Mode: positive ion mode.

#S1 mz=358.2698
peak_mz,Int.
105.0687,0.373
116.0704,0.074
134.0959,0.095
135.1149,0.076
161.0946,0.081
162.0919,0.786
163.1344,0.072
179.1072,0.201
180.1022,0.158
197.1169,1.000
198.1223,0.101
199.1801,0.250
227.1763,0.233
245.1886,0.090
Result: Fragments with one fitting formula: 134.0959 C9H12N+, 116.0704 C5H10NO2+. Candidate ion formulas, none certain: C18H36N3O4+, score 0.29. Retention time: 167 s.

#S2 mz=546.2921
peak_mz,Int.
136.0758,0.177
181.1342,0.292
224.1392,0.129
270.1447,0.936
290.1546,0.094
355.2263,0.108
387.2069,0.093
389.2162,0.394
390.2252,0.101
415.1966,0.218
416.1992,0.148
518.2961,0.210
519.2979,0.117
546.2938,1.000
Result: Best ion formula, uncertain: C27H40N5O7+. (p = 0.60). Retention time: 169 s.
Fragment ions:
m/z 546.2938 precursor
m/z 518.2961 C26H40N5O6+ loss of CO
m/z 416.1992 C25H26N3O3+ loss of C2H14N2O4
m/z 415.1966 C21H27N4O5+ loss of C6H13NO2
m/z 389.2162 C20H29N4O4+ loss of C7H11NO3
m/z 387.2069 C25H27N2O2+ loss of C2H13N3O5
m/z 355.2263 C23H31O3+ loss of C4H9N5O4
m/z 290.1546 C20H20NO+
m/z 270.1447 C12H20N3O4+
m/z 224.1392 C11H18N3O2+
m/z 181.1342 C10H17N2O+
m/z 136.0758 C8H10NO+

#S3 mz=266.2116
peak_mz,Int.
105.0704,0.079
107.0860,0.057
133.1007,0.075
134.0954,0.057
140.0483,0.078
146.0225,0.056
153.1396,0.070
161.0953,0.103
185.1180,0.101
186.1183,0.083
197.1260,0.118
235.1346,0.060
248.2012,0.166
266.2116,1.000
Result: C16H28NO2+; most likely C16H27NO2 as [M+H]+. No structure assigned. Retention time: 172 s.

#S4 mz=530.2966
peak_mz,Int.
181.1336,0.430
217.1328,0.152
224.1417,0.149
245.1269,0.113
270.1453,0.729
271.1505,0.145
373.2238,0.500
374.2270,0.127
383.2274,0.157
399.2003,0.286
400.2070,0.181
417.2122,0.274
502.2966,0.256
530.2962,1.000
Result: Unassigned. Retention time: 173 s.

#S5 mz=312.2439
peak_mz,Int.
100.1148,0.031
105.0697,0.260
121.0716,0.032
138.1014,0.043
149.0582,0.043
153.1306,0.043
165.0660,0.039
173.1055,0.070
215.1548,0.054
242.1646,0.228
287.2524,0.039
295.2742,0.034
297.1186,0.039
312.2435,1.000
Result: Fragments with one fitting formula: 105.0697 C8H9+. Candidate ion formulas, none certain: C20H30N3+, score 0.10. Retention time: 184 s.

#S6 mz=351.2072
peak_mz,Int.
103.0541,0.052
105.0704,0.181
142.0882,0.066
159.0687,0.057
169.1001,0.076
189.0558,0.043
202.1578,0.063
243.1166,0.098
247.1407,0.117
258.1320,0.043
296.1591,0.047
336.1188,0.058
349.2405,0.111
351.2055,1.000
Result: C22H27N2O2+; most likely C22H26N2O2 as [M+H]+. No structure assigned. Retention time: 184 s.

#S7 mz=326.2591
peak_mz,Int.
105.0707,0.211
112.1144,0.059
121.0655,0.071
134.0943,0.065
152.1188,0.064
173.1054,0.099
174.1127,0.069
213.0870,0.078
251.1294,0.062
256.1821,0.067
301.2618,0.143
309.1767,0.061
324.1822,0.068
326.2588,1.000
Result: Best ion formula, uncertain: C21H32N3+. This scan alone may not settle the call. Retention time: 190 s.

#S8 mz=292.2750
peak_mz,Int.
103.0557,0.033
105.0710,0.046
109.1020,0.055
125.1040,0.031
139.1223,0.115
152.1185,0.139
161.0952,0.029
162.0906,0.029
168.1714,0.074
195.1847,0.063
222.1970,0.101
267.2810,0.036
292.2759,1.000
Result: C18H34N3+; most likely C18H33N3 as [M+H]+. No structure assigned. (p = 0.76). Retention time: 192 s.
Fragment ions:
m/z 292.2759 precursor
m/z 222.1970 C13H24N3+ loss of C5H10
m/z 195.1847 C12H23N2+ loss of C6H11N
m/z 152.1185 C8H14N3+ loss of C10H20
m/z 139.1223 C8H15N2+ loss of C10H19N
m/z 109.1020 C8H13+ loss of C10H21N3

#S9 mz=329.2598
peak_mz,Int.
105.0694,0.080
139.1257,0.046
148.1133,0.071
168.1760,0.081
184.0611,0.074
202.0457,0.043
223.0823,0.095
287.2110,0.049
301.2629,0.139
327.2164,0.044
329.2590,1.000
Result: C21H33N2O+; most likely C21H32N2O as [M+H]+. No structure assigned. Retention time: 196 s.

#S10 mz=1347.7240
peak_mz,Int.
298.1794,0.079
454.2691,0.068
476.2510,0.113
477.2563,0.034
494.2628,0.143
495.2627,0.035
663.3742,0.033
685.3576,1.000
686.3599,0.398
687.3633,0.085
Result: The ion is C74H100N8NaO14+. This ion alone may not settle the call. Some main peaks are unassigned, so the spectrum may be mixed. Retention time: 238 s.

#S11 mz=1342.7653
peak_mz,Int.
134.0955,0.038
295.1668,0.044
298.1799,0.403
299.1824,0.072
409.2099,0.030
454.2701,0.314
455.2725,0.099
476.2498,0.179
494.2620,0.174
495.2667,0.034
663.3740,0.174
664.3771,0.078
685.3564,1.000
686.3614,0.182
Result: The ion is C74H104N9O14+. This ion alone may not settle the call. Some main peaks are unassigned, so the spectrum may be mixed. Retention time: 239 s.

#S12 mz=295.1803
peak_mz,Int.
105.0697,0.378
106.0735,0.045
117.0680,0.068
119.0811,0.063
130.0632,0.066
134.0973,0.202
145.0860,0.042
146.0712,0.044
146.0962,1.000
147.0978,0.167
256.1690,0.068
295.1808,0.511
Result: C19H23N2O+; most likely C19H22N2O as [M+H]+. No structure assigned. Class: Carboxylic acids and derivatives. (p = 0.89). Retention time: 271 s.
Fragment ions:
m/z 295.1808 precursor
m/z 256.1690 C17H22NO+ loss of C2HN
m/z 146.0962 C10H12N+ loss of C9H11NO
m/z 134.0973 C9H12N+ loss of C10H11NO
m/z 105.0697 C8H9+ loss of C11H14N2O

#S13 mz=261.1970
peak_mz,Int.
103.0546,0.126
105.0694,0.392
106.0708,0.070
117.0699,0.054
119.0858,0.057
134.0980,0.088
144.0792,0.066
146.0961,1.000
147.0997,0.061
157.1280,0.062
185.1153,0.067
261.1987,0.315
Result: C16H25N2O+; most likely C16H24N2O as [M+H]+. No structure assigned. (p = 0.83). Retention time: 272 s.
Fragment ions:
m/z 261.1987 precursor
m/z 146.0961 C10H12N+ loss of C6H13NO
m/z 119.0858 C9H11+ loss of C7H14N2O
m/z 117.0699 C9H9+ loss of C7H16N2O
m/z 105.0694 C8H9+ loss of C8H16N2O
m/z 103.0546 C8H7+ loss of C8H18N2O

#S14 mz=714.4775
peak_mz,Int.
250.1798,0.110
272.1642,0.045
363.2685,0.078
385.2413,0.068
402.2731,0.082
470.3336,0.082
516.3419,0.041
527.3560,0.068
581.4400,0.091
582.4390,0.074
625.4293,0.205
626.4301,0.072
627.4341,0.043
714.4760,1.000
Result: C37H65N5NaO7+; most likely C37H65N5O7 as [M+Na]+. No structure assigned. Class: Carboxylic acids and derivatives. This ion alone may not settle the call. (p = 0.86). Retention time: 292 s.
Fragment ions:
m/z 714.4760 precursor
m/z 385.2413 C16H34N4NaO5+
m/z 363.2685 C26H35O+
m/z 272.1642 C17H22NO2+
m/z 250.1798 C15H24NO2+

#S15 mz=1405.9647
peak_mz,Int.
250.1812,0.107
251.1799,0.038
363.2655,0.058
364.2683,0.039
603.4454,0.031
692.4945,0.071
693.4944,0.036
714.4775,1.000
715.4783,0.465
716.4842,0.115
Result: The ion is C74H130N10NaO14+. This ion alone may not settle the call. Some main peaks are unassigned, so the spectrum may be mixed. Retention time: 295 s.

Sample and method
Organism or sample type: Cyanobacteria
Instrument: maXis
Study: Cyanobacteria Plate 32 33 34
Repository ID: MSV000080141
